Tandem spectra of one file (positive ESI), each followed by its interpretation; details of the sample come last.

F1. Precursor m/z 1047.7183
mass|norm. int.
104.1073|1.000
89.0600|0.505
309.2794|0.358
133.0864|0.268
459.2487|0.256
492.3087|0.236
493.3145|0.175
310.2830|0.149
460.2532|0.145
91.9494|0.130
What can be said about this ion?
Small ions: 104.1073 C5H14NO+, 89.0600 C4H9O2+. Formula: undetermined. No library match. It comes off at 199 s. Collision energy 27.5.

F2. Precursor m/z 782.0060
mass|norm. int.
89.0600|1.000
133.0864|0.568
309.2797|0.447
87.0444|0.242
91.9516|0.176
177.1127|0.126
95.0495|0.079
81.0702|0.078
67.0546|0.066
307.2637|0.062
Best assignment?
Small ions: 89.0600 C4H9O2+, 87.0444 C4H7O2+, 81.0702 C6H9+, 67.0546 C5H7+. Formula: undetermined. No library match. The spectrum may be mixed. It comes off at 193 s. Collision energy 27.5.

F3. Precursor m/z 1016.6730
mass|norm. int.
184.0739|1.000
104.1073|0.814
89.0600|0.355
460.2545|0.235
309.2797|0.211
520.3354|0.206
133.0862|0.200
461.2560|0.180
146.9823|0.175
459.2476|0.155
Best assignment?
Small ions: 104.1073 C5H14NO+, 89.0600 C4H9O2+. Formula: undetermined. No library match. It comes off at 180 s. Collision energy 27.5.

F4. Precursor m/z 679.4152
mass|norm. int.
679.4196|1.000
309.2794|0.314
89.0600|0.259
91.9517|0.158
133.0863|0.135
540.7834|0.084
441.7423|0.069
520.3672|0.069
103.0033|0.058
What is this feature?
Small ions: 103.0033 C3H3O4+, 89.0600 C4H9O2+. Formula: undetermined. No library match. It comes off at 216 s. Collision energy 27.5.

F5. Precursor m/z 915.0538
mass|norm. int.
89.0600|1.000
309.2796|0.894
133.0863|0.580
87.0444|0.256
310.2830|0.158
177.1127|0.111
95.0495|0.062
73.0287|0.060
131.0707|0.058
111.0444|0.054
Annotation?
Small ions: 89.0600 C4H9O2+, 87.0444 C4H7O2+, 73.0287 C3H5O2+. Formula: undetermined. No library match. The spectrum may be mixed. It comes off at 207 s. Collision energy 27.5.

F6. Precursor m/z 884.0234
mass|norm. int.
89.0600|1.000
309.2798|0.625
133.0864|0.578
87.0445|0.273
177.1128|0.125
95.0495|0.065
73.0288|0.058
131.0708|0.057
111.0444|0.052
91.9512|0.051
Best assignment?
Small ions: 89.0600 C4H9O2+, 87.0445 C4H7O2+, 73.0288 C3H5O2+. Formula: undetermined. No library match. The spectrum may be mixed. It comes off at 206 s. Collision energy 27.5.

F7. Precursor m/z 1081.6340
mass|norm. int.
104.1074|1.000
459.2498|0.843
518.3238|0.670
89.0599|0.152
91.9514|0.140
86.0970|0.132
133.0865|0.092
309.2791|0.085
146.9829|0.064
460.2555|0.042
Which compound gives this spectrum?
Small ions: 104.1074 C5H14NO+, 89.0599 C4H9O2+, 86.0970 C5H12N+. Formula: undetermined. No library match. It comes off at 183 s. Collision energy 27.5.

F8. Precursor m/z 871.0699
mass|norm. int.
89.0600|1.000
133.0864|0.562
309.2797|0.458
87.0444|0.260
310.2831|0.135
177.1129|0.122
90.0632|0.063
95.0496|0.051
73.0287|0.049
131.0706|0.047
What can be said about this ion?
Small ions: 89.0600 C4H9O2+, 87.0444 C4H7O2+. Formula: undetermined. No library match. The spectrum may be mixed. It comes off at 189 s. Collision energy 27.5.

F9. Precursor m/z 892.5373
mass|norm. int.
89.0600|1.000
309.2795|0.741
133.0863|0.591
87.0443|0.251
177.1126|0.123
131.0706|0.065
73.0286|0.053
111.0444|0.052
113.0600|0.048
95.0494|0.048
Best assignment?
Small ions: 89.0600 C4H9O2+, 87.0443 C4H7O2+, 73.0286 C3H5O2+. Formula: undetermined. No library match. The spectrum may be mixed. It comes off at 205 s. Collision energy 27.5.

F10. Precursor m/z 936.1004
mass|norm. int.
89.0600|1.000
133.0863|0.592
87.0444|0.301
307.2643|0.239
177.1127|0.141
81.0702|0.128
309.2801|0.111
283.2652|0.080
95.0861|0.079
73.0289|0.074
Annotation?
Small ions: 95.0861 C7H11+, 89.0600 C4H9O2+, 87.0444 C4H7O2+, 81.0702 C6H9+, 73.0289 C3H5O2+. Formula: undetermined. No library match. It comes off at 181 s. Collision energy 27.5.

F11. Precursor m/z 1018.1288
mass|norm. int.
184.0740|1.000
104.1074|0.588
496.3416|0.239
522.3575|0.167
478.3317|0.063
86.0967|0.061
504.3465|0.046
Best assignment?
Small ions: 104.1074 C5H14NO+, 86.0967 C5H12N+. Formula: undetermined. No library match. The spectrum may be mixed. It comes off at 190 s. Collision energy 27.5.

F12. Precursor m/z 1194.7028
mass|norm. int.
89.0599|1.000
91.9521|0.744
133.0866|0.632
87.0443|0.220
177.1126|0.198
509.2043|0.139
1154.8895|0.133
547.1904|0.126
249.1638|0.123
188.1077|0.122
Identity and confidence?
Small ions: 89.0599 C4H9O2+, 87.0443 C4H7O2+. Formula: undetermined. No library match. It comes off at 221 s. Collision energy 27.5.

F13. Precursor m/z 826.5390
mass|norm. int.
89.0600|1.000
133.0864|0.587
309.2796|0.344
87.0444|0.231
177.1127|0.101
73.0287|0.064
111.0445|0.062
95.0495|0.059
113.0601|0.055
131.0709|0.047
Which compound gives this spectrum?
Small ions: 89.0600 C4H9O2+, 87.0444 C4H7O2+, 73.0287 C3H5O2+. Formula: undetermined. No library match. The spectrum may be mixed. It comes off at 201 s. Collision energy 27.5.

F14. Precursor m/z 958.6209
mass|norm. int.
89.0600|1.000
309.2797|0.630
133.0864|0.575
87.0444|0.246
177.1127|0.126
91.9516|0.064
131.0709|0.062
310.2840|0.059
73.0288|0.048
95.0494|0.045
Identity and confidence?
Small ions: 89.0600 C4H9O2+, 87.0444 C4H7O2+. Formula: undetermined. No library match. The spectrum may be mixed. It comes off at 195 s. Collision energy 27.5.

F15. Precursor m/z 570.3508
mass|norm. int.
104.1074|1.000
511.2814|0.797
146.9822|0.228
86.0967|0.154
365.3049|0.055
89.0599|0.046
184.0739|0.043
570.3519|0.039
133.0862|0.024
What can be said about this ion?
Tentatively the lipid LPC 20:2 (C28H54NO7P, [M+Na]+). It comes off at 206 s. Collision energy 27.5.
Annotated peaks: 86.0967: C5H12N+; 104.1074: C5H14NO+; 146.9822: C2H5NaO4P+; 511.2814: C25H45NaO7P+ loss of C3H9N; 570.3519: precursor

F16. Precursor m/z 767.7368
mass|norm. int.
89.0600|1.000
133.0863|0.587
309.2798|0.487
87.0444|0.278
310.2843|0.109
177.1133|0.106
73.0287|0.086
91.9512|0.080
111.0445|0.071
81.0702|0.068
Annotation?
Small ions: 89.0600 C4H9O2+, 87.0444 C4H7O2+, 81.0702 C6H9+, 73.0287 C3H5O2+. Formula: undetermined. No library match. The spectrum may be mixed. It comes off at 186 s. Collision energy 27.5.

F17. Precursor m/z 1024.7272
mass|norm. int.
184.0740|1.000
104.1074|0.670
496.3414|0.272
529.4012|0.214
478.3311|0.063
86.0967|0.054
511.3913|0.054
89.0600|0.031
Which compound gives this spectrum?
Small ions: 104.1074 C5H14NO+, 86.0967 C5H12N+. Formula: undetermined. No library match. It comes off at 189 s. Collision energy 27.5.

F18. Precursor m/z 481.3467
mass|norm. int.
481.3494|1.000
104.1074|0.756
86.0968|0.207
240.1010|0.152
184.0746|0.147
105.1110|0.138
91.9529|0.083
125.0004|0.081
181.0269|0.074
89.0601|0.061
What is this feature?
Probably LPC O-16:1, C24H50NO6P, as [M+H]+. The selected precursor is its M+1 isotope peak. It comes off at 216 s. Collision energy 27.5.

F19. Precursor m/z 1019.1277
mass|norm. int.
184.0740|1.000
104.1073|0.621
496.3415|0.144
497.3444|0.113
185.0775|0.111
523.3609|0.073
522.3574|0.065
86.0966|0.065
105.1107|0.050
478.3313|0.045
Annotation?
Small ions: 104.1073 C5H14NO+, 86.0966 C5H12N+. Formula: undetermined. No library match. The spectrum may be mixed. It comes off at 189 s. Collision energy 27.5.

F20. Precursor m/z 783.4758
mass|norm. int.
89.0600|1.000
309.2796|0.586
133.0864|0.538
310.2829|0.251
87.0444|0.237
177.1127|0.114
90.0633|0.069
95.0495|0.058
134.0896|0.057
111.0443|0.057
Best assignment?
Small ions: 89.0600 C4H9O2+, 87.0444 C4H7O2+. Formula: undetermined. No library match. The spectrum may be mixed. It comes off at 216 s. Collision energy 27.5.

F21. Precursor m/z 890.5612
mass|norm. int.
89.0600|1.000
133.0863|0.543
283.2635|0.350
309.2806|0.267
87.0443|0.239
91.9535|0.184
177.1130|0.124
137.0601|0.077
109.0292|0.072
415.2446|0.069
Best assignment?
Small ions: 109.0292 C6H5O2+, 89.0600 C4H9O2+, 87.0443 C4H7O2+. Formula: undetermined. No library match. It comes off at 183 s. Collision energy 27.5.

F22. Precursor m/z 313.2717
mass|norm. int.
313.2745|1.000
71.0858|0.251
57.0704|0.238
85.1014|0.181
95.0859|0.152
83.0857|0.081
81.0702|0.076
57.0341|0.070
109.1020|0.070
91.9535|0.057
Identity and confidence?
Tentative composition C19H37O3+. Class: Glycerolipids. This scan alone may not settle the call. It comes off at 190 s. Collision energy 27.5.
Annotated peaks: 57.0341: C3H5O+; 57.0704: C4H9+; 71.0858: C5H11+; 81.0702: C6H9+; 83.0857: C6H11+; 85.1014: C6H13+; 95.0859: C7H11+; 109.1020: C8H13+; 313.2745: precursor

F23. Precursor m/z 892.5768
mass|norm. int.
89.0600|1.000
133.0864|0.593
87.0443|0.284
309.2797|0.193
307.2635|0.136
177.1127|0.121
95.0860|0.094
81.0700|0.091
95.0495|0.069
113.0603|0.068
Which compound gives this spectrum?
Small ions: 95.0860 C7H11+, 89.0600 C4H9O2+, 87.0443 C4H7O2+, 81.0700 C6H9+. Formula: undetermined. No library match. It comes off at 180 s. Collision energy 27.5.

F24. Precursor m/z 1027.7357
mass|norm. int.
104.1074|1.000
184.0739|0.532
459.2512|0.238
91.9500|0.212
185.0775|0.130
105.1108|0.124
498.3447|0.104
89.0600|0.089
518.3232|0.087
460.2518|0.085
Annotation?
Small ions: 104.1074 C5H14NO+, 89.0600 C4H9O2+. Formula: undetermined. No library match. It comes off at 195 s. Collision energy 27.5.

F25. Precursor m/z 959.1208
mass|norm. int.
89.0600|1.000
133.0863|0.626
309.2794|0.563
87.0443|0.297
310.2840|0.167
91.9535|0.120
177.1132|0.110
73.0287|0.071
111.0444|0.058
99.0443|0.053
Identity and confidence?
Small ions: 89.0600 C4H9O2+, 87.0443 C4H7O2+, 73.0287 C3H5O2+. Formula: undetermined. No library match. The spectrum may be mixed. It comes off at 189 s. Collision energy 27.5.

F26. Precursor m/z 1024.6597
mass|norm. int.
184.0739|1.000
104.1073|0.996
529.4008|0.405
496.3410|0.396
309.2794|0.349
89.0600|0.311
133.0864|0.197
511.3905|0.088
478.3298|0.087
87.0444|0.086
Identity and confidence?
Small ions: 104.1073 C5H14NO+, 89.0600 C4H9O2+, 87.0444 C4H7O2+. Formula: undetermined. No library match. The spectrum may be mixed. It comes off at 199 s. Collision energy 27.5.

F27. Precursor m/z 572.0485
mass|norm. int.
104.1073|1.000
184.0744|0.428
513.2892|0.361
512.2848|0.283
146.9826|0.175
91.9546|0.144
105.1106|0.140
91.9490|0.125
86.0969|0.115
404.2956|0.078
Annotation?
Small ions: 104.1073 C5H14NO+, 86.0969 C5H12N+. Formula: undetermined. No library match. The spectrum may be mixed. It comes off at 207 s. Collision energy 27.5.

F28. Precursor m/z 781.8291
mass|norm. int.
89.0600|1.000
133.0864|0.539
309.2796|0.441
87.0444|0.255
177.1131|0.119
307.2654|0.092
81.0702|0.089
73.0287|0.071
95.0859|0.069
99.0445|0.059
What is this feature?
Small ions: 95.0859 C7H11+, 89.0600 C4H9O2+, 87.0444 C4H7O2+, 81.0702 C6H9+, 73.0287 C3H5O2+. Formula: undetermined. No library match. The spectrum may be mixed. It comes off at 192 s. Collision energy 27.5.

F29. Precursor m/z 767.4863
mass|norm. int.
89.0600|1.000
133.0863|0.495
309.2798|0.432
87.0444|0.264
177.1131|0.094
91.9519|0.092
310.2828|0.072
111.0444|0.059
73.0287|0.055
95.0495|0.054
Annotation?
Small ions: 89.0600 C4H9O2+, 87.0444 C4H7O2+, 73.0287 C3H5O2+. Formula: undetermined. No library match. The spectrum may be mixed. It comes off at 186 s. Collision energy 27.5.

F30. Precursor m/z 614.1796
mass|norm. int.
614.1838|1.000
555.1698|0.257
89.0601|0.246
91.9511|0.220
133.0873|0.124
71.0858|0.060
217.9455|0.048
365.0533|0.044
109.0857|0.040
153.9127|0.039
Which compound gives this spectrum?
Small ions: 133.0873 C6H13O3+, 89.0601 C4H9O2+, 71.0858 C5H11+. Formula: undetermined. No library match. It comes off at 221 s. Collision energy 27.5.

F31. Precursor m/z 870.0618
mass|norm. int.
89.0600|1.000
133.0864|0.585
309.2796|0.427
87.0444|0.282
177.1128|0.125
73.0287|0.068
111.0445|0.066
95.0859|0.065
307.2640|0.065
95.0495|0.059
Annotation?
Small ions: 95.0859 C7H11+, 89.0600 C4H9O2+, 87.0444 C4H7O2+, 73.0287 C3H5O2+. Formula: undetermined. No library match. The spectrum may be mixed. It comes off at 183 s. Collision energy 27.5.

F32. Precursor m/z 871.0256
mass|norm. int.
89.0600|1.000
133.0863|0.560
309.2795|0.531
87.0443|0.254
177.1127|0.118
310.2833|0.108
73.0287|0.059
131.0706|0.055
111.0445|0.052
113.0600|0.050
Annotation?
Small ions: 89.0600 C4H9O2+, 87.0443 C4H7O2+, 73.0287 C3H5O2+. Formula: undetermined. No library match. The spectrum may be mixed. It comes off at 204 s. Collision energy 27.5.

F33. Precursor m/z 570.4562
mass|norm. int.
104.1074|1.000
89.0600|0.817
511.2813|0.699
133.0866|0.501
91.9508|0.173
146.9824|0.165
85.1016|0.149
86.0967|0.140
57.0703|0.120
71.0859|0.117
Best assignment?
Tentative composition C29H64NO9+. The call may need more than this one scan. It comes off at 221 s. Collision energy 27.5.
Annotated peaks: 57.0703: C4H9+; 71.0859: C5H11+; 85.1016: C6H13+; 89.0600: C4H9O2+; 133.0866: C6H13O3+

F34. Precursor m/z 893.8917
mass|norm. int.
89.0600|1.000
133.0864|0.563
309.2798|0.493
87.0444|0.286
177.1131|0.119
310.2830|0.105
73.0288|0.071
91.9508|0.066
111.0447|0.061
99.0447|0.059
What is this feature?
Small ions: 89.0600 C4H9O2+, 87.0444 C4H7O2+, 73.0288 C3H5O2+. Formula: undetermined. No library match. It comes off at 183 s. Collision energy 27.5.

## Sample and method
Species: Mus musculus
Mass spectrometer: Thermo Q Exactive Orbitrap
Sample: treatment: dimethyl fumarate; material: blood plasma; medium: control diet; diet: ctrl; chromatography: Reversed phase; Thermo Acclaim C30 (150 x 2.1mm,3um); sample source: Plasma
Study: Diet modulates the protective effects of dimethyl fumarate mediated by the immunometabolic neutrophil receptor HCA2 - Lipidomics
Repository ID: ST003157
